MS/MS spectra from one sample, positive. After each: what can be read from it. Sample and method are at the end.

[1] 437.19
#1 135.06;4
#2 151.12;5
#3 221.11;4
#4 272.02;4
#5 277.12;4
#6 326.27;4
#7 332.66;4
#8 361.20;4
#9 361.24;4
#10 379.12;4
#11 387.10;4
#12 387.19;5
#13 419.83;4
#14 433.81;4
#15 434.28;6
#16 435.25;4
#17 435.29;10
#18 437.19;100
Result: Best ion formula, uncertain: C24H30NaO6+. This ion alone may not settle the call. Eluted at 230 s.

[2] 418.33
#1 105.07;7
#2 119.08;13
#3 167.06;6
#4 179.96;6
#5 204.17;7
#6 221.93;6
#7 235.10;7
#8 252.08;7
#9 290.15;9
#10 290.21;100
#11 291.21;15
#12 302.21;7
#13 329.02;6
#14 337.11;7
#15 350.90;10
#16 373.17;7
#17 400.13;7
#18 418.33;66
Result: Best ion formula, uncertain: C26H44NO3+. Eluted at 252 s.

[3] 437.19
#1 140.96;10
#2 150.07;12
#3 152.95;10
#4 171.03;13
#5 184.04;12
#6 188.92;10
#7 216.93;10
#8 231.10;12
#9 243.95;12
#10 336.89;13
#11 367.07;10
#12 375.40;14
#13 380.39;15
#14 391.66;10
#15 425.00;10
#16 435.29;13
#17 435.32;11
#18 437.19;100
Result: Best ion formula, uncertain: C24H30NaO6+. This ion alone may not settle the call. Eluted at 265 s.

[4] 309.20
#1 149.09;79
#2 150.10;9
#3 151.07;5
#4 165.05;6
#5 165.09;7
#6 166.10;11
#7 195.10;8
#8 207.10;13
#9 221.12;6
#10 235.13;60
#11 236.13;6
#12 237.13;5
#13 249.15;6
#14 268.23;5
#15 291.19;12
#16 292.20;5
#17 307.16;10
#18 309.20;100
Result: Ion C16H30NaO4+, likely [M+Na]+ of C16H30O4; structure open. A better scan would help confirm this. Eluted at 296 s.

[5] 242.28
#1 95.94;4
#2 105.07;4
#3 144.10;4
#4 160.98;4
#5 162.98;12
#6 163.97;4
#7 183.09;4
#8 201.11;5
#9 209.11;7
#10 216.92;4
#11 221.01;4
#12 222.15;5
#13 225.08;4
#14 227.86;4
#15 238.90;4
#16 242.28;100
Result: Best ion formula, uncertain: C16H36N+. Eluted at 323 s.

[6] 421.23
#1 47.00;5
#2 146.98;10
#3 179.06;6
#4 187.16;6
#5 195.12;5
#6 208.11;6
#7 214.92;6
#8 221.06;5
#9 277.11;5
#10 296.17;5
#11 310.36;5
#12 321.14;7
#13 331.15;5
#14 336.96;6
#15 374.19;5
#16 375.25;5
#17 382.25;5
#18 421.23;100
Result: Tentatively Tri(butoxyethyl)phosphate, CCCCOCCOP(=O)(OCCOCCCC)OCCOCCCC (C18H39O7P, [M+Na]+). Eluted at 349 s.

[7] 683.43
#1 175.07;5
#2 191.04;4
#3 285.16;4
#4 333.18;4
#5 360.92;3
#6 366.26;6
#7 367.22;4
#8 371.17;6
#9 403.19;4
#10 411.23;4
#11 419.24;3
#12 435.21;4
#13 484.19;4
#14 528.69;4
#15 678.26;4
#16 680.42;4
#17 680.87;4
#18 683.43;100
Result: Best ion formula, uncertain: C35H64NaO11+. This ion alone may not settle the call. Eluted at 377 s.

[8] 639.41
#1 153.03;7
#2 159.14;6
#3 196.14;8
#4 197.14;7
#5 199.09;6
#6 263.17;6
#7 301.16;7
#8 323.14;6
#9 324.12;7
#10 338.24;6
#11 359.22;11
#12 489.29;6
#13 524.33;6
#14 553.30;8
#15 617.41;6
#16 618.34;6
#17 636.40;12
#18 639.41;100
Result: Best ion formula, uncertain: C33H60NaO10+. This ion alone may not settle the call. Eluted at 379 s.

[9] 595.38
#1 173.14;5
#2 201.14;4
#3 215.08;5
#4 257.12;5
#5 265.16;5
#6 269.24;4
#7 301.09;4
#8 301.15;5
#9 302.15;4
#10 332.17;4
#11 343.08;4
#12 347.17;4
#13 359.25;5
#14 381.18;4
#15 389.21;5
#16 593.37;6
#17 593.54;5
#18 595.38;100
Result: Best ion formula, uncertain: C31H56NaO9+. This ion alone may not settle the call. Eluted at 380 s.

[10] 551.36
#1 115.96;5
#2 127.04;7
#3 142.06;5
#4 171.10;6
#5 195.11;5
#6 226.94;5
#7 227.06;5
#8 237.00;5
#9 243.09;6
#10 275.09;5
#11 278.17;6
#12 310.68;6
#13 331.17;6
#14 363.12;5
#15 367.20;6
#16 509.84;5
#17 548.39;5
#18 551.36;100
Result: The ion is C29H52NaO8+. This ion alone may not settle the call. Eluted at 383 s.

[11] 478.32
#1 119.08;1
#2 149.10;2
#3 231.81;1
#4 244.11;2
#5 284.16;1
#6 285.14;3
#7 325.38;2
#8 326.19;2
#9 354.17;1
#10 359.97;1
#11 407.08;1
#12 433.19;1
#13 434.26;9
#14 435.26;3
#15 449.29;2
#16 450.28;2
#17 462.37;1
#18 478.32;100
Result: Best ion formula, uncertain: C33H40N3+. Eluted at 389 s.

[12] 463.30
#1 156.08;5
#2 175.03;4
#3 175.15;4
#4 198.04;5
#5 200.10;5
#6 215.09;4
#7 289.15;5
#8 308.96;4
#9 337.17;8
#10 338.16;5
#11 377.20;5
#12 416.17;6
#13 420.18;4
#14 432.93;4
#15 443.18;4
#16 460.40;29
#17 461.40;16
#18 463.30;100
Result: The ion is C25H44NaO6+. This ion alone may not settle the call. Eluted at 389 s.

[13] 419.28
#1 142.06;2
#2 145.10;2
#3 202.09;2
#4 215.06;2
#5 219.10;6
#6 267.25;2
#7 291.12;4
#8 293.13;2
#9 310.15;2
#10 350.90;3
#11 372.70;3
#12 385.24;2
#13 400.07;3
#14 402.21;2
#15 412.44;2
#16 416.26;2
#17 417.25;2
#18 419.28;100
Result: Best ion formula, uncertain: C23H40NaO5+. This ion alone may not settle the call. Eluted at 391 s.

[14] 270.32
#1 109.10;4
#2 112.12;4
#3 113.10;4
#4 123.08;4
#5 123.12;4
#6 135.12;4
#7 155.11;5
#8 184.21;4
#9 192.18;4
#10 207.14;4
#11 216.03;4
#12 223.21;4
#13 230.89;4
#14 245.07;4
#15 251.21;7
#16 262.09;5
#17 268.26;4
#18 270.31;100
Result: Best ion formula, uncertain: C18H40N+. Eluted at 397 s.

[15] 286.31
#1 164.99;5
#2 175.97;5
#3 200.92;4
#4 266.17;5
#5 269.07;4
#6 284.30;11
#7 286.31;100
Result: Best ion formula, uncertain: C18H40NO+. A better scan would help confirm this. Eluted at 402 s.

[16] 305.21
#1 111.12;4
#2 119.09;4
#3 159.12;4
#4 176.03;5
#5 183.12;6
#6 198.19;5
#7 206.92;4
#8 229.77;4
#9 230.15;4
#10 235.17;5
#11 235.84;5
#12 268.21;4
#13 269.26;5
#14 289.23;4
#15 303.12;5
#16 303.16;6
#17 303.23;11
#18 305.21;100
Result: Best ion formula, uncertain: C19H29O3+. A better scan would help confirm this. Eluted at 418 s.

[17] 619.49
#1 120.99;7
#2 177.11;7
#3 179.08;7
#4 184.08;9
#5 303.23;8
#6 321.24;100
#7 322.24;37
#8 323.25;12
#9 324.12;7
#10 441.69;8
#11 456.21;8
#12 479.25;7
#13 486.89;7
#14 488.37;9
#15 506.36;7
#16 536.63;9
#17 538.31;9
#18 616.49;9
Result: Best ion formula, uncertain: C38H67O6+. Eluted at 432 s.

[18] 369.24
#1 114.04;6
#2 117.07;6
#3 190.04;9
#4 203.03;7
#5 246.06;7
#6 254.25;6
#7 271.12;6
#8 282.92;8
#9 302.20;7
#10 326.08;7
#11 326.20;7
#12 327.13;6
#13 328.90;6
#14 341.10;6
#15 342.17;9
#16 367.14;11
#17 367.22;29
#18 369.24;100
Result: Best ion formula, uncertain: C22H34NaO3+. This ion alone may not settle the call. Eluted at 440 s.

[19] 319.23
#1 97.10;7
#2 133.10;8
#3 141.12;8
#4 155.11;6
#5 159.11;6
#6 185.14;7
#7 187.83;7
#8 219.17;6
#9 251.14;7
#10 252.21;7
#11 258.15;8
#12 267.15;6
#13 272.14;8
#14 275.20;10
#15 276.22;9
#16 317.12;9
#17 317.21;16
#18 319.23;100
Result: Best ion formula, uncertain: C20H31O3+. A better scan would help confirm this. Eluted at 446 s.

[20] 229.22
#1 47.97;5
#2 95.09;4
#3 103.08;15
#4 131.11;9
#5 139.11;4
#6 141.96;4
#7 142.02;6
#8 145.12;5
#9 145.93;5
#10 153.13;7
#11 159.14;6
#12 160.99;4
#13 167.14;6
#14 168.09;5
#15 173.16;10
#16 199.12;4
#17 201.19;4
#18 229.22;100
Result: Best ion formula, uncertain: C14H29O2+. Eluted at 459 s.

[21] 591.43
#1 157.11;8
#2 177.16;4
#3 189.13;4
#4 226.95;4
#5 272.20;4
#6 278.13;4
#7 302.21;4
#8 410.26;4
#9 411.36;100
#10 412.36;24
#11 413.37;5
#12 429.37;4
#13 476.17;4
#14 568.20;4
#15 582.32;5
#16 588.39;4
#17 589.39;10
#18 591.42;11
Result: Best ion formula, uncertain: C35H59O7+. Eluted at 474 s.

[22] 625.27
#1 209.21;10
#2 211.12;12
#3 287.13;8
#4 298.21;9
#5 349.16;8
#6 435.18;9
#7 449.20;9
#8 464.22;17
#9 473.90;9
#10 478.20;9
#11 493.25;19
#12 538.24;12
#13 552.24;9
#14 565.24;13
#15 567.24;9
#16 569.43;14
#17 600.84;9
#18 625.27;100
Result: Ion C35H37N4O7+, likely [M+H]+ of C35H36N4O7; structure open. A better scan would help confirm this. Eluted at 494 s.

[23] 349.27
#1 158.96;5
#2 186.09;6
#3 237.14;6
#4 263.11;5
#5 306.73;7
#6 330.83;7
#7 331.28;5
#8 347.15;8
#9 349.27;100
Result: Best ion formula, uncertain: C22H37O3+. A better scan would help confirm this. Eluted at 494 s.

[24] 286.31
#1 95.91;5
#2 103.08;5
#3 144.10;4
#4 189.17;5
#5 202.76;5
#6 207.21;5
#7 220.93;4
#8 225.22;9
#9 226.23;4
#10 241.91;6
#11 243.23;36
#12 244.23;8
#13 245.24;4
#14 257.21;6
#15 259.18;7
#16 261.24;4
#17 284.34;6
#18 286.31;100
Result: Best ion formula, uncertain: C18H40NO+. A better scan would help confirm this. Eluted at 496 s.

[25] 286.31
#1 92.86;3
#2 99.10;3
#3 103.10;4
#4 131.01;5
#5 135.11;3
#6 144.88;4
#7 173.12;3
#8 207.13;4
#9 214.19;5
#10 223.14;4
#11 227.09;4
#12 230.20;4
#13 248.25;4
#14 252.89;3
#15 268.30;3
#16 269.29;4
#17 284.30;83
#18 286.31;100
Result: Best ion formula, uncertain: C18H40NO+. Eluted at 541 s.

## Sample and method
Organism or sample type: Cyanobacteria
Instrument: maXis
Preparation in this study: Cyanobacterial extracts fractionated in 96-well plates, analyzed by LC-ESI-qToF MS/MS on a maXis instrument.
Run details: method: LC-ESI-qToF MS/MS, maXis
Project: Cyanobacteria
Accession: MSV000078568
